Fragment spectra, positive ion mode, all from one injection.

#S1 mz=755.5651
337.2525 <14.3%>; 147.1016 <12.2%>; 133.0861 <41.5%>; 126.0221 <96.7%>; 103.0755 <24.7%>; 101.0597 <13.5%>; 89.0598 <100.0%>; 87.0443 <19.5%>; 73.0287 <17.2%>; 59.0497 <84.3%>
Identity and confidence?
Fragments with one fitting formula: 147.1016 C7H15O3+, 133.0861 C6H13O3+, 103.0755 C5H11O2+, 101.0597 C5H9O2+, 89.0598 C4H9O2+, 87.0443 C4H7O2+, 73.0287 C3H5O2+, 59.0497 C3H7O+. Commonly read as 133.0861 (polyethylene glycol unit), 89.0598 (polyethylene glycol unit), though other structures fit. No formula scored well. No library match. RT 380 s.

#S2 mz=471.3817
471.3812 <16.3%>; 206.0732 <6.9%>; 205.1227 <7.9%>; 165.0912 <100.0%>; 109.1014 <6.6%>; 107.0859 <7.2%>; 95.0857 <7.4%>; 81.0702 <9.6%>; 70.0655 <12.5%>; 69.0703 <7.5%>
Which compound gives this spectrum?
Fragments with one fitting formula: 165.0912 C10H13O2+, 109.1014 C8H13+, 107.0859 C8H11+, 95.0857 C7H11+, 81.0702 C6H9+, 70.0655 C4H8N+, 69.0703 C5H9+. No formula scored well. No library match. RT 386 s.

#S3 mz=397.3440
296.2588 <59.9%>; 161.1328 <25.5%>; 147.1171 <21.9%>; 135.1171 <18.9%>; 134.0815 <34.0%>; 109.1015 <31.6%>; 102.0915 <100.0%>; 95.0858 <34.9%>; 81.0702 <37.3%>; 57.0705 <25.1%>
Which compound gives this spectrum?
Fragments with one fitting formula: 161.1328 C12H17+, 147.1171 C11H15+, 135.1171 C10H15+, 134.0815 C5H12NO3+, 109.1015 C8H13+, 102.0915 C5H12NO+, 95.0858 C7H11+, 81.0702 C6H9+, 57.0705 C4H9+. Tentative formulas, best first: C23H45N2O3+, score 0.48. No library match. RT 383 s.

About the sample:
Species: Mus musculus
Mass spectrometer: Q Exactive
This injection: method: C18 positive mode DDA Q Exactive; material: feces
Study: Maternal Infant Mouse Antibiotics
